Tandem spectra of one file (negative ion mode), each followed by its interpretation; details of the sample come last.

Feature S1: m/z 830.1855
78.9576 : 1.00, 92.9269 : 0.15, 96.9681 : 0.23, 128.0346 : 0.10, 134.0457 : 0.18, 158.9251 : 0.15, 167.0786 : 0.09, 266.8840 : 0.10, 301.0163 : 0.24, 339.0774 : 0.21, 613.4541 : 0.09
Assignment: Tentative composition C27H42N7O17P2S-.
Ranked candidates for C27H43N7O17P2S [M-H]-: 37% CC(O)(CC(=O)O)CC(=O)SCCNC(=O)CCNC(=O)C(O)C(C)(C)COP(=O)(O)OP(=O)(O)OCC1OC(n2cnc3c(N)ncnc32)C(O)C1O; 63% something else
Fragment ions: 78.9576: O3P-; 96.9681: H2O4P-; 128.0346: C5H6NO3-; 266.8840: CO12PS-

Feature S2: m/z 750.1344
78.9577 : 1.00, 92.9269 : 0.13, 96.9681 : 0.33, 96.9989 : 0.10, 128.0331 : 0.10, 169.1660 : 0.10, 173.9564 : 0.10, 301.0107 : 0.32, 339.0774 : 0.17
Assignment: Tentatively 3'-dephospho-acetyl-coenzyme A, CC(=O)SCCNC(=O)CCNC(=O)C(O)C(C)(C)COP(=O)(O)OP(=O)(O)OCC1OC(n2cnc3c(N)ncnc32)C(O)C1O or a related isomer (C23H37N7O14P2S, [M+Na-2H]-). Class: Fatty Acyls. Another ion of the same compound would help confirm this.
Fragment ions: 78.9577: O3P-; 96.9681: H2O4P-; 173.9564: C2H2NNaO5P-

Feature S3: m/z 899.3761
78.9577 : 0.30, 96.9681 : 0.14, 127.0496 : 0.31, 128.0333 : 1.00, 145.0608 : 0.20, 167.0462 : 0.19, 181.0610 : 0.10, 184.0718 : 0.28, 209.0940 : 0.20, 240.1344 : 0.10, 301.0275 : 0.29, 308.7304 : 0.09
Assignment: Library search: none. No formula scored well.

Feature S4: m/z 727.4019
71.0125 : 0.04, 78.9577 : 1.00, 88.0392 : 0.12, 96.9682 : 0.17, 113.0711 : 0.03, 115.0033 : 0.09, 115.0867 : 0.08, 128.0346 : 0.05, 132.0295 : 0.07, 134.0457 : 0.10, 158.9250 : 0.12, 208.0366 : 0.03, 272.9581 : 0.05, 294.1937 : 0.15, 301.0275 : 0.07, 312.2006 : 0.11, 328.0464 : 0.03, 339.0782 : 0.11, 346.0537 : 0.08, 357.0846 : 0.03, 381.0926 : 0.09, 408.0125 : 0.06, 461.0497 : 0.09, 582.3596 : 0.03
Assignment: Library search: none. No formula scored well.

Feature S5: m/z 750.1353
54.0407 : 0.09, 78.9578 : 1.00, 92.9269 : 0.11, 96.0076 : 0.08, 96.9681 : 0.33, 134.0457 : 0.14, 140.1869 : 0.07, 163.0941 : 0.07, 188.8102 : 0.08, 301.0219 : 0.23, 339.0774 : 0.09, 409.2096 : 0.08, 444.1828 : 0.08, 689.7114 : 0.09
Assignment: Tentatively 3'-dephospho-acetyl-coenzyme A, CC(=O)SCCNC(=O)CCNC(=O)C(O)C(C)(C)COP(=O)(O)OP(=O)(O)OCC1OC(n2cnc3c(N)ncnc32)C(O)C1O or a related isomer (C23H37N7O14P2S, [M+Na-2H]-). Another ion of the same compound would help confirm this.
Fragment ions: 78.9578: O3P-; 96.0076: C4H2NO2-; 96.9681: H2O4P-

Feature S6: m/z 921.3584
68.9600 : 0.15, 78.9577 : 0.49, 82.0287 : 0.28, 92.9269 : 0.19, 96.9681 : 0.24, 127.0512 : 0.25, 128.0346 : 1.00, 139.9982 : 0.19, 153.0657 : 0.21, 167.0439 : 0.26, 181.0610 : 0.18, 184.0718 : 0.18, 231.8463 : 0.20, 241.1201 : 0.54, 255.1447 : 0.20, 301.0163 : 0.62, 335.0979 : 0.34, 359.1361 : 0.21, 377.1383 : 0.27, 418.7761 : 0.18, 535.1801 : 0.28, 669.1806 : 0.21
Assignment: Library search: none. No formula scored well.

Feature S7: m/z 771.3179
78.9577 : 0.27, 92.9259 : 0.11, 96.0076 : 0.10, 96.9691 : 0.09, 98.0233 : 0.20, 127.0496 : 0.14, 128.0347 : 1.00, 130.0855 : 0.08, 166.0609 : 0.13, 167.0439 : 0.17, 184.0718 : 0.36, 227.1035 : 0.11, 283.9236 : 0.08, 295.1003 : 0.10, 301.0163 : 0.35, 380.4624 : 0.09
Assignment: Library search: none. No formula scored well.

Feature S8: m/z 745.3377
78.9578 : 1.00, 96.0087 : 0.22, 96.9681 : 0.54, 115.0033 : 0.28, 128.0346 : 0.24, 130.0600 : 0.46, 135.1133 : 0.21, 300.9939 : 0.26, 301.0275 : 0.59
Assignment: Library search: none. No formula scored well.

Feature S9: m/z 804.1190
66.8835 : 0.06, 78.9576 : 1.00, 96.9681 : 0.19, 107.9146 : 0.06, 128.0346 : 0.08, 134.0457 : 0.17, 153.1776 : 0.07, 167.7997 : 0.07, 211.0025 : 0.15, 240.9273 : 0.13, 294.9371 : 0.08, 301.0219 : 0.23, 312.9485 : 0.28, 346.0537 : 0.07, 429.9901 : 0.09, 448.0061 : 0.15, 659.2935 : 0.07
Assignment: Tentative composition C24H37N7O16P3S-. A better scan would help confirm this.
Ranked candidates for C24H38N7O16P3S [M-H]-: 24% C#CCSCCNC(=O)CCNC(=O)C(O)C(C)(C)COP(=O)(O)OP(=O)(O)OCC1OC(n2cnc3c(N)ncnc32)C(O)C1OP(=O)(O)O; 7% C=C=CSCCNC(=O)CCNC(=O)C(O)C(C)(C)COP(=O)(O)OP(=O)(O)OCC1OC(n2cnc3c(N)ncnc32)C(O)C1OP(=O)(O)O; 4% CC#CSCCNC(=O)CCNC(=O)C(O)C(C)(C)COP(=O)(O)OP(=O)(O)OCC1OC(n2cnc3c(N)ncnc32)C(O)C1OP(=O)(O)O; 65% something else
Fragment ions: 78.9576: O3P-; 96.9681: H2O4P-; 128.0346: C5H6NO3-

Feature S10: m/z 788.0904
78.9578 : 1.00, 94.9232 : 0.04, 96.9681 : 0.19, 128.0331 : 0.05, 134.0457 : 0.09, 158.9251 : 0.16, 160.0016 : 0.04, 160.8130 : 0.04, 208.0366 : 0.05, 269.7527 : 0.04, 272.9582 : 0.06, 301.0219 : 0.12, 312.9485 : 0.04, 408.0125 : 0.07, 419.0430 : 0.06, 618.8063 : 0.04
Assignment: Likely Coenzyme a, CC(C)(COP(=O)(O)OP(=O)(O)OCC1OC(n2cnc3c(N)ncnc32)C(O)C1OP(=O)(O)O)C(O)C(=O)NCCC(=O)NCCS or a close isomer (C21H36N7O16P3S, [M+Na-2H]-). Class: Purine nucleotides. Another ion of the same compound would help confirm this.
Fragment ions: 78.9578: O3P-; 96.9681: H2O4P-

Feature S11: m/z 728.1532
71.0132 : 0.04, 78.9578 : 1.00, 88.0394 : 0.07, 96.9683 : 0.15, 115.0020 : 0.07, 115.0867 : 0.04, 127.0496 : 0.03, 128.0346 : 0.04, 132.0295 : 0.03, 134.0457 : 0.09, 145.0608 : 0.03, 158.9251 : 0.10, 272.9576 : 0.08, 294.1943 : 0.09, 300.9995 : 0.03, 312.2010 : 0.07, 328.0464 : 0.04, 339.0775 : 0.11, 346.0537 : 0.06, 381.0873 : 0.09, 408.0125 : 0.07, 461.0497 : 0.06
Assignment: Tentatively 3'-dephospho-acetyl-coenzyme A, CC(=O)SCCNC(=O)CCNC(=O)C(O)C(C)(C)COP(=O)(O)OP(=O)(O)OCC1OC(n2cnc3c(N)ncnc32)C(O)C1O or a related isomer (C23H37N7O14P2S, [M-H]-). Class: Fatty Acyls.
Ranked candidates for C23H37N7O14P2S [M-H]-: 43% 3'-dephospho-acetyl-coenzyme A, CC(=O)SCCNC(=O)CCNC(=O)C(O)C(C)(C)COP(=O)(O)OP(=O)(O)OCC1OC(n2cnc3c(N)ncnc32)C(O)C1O; 57% something else
Fragment ions: 78.9578: O3P-; 88.0394: C3H6NO2-; 96.9683: H2O4P-; 115.0020: C4H3O4-; 128.0346: C5H6NO3-

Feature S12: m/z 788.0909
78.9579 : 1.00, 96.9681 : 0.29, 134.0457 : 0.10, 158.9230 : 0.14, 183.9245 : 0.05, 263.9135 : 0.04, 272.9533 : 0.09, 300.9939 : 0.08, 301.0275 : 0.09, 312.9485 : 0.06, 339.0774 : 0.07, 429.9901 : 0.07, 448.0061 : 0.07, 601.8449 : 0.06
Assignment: Tentatively Coenzyme a, CC(C)(COP(=O)(O)OP(=O)(O)OCC1OC(n2cnc3c(N)ncnc32)C(O)C1OP(=O)(O)O)C(O)C(=O)NCCC(=O)NCCS or a related isomer (C21H36N7O16P3S, [M+Na-2H]-). Another ion of the same compound would help confirm this.
Fragment ions: 78.9579: O3P-; 96.9681: H2O4P-

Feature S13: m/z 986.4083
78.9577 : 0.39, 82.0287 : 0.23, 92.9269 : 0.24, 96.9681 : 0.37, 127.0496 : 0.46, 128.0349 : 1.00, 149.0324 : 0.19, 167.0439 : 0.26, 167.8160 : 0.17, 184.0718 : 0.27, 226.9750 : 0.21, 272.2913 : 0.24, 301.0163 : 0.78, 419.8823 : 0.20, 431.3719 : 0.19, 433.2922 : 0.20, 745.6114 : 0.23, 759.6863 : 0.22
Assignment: Tentative composition C39H60N11O19-. A better scan would help confirm this.
Fragment ions: 82.0287: C4H4NO-; 127.0496: C5H7N2O2-; 128.0349: C5H6NO3-; 167.0439: C5H5N5O2-•; 184.0718: C7H10N3O3-; 301.0163: C7H5N6O8-

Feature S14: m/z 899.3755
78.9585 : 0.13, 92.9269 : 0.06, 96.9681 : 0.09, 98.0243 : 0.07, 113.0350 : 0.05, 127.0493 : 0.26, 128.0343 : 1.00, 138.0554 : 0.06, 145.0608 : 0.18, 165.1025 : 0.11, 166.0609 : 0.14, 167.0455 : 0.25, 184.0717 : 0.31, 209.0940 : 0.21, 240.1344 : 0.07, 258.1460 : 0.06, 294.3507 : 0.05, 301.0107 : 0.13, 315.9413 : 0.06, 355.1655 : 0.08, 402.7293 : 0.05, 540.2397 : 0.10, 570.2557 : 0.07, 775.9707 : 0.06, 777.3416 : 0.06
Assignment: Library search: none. No formula scored well.

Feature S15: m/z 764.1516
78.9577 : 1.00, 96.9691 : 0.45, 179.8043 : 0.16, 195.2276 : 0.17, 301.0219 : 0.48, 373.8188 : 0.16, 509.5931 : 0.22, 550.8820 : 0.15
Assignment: Tentative composition C24H37N7NaO14P2S-. Another ion of the same compound would help confirm this.
Fragment ions: 78.9577: O3P-; 96.9691: H2O4P-

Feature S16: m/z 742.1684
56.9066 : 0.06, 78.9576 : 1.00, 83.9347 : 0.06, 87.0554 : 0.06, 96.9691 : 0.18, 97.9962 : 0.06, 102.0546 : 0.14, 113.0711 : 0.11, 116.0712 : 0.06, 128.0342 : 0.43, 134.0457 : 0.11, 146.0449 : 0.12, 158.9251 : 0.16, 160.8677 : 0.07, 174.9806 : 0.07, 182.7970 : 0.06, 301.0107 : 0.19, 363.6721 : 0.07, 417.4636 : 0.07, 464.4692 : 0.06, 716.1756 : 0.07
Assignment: C24H38N7O14P2S-; most likely C24H39N7O14P2S as [M-H]-. No structure assigned.
Ranked candidates for C24H39N7O14P2S [M-H]-: 11% CCC(=O)SCCNC(=O)CCNC(=O)C(O)C(C)(C)COP(=O)(O)OP(=O)(O)OCC1OC(n2cnc3c(N)ncnc32)C(O)C1O (in silico); 89% something else
Fragment ions: 78.9576: O3P-; 87.0554: C3H7N2O-; 96.9691: H2O4P-; 102.0546: C4H8NO2-; 113.0711: C5H9N2O-; 116.0712: C5H10NO2-; 128.0342: C5H6NO3-; 146.0449: C5H8NO4-

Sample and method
Species named by the depositors: Rattus norvegicus
MS platform: Thermo Q Exactive HF-X Orbitrap
Method: negative ion mode, reversed phase HSS T3
Run details: chromatography: Reversed phase; ACQUITY UPLC HSS T3 (100 x 2.1mm,1.8um); material: Rat H9C2 cell line
Data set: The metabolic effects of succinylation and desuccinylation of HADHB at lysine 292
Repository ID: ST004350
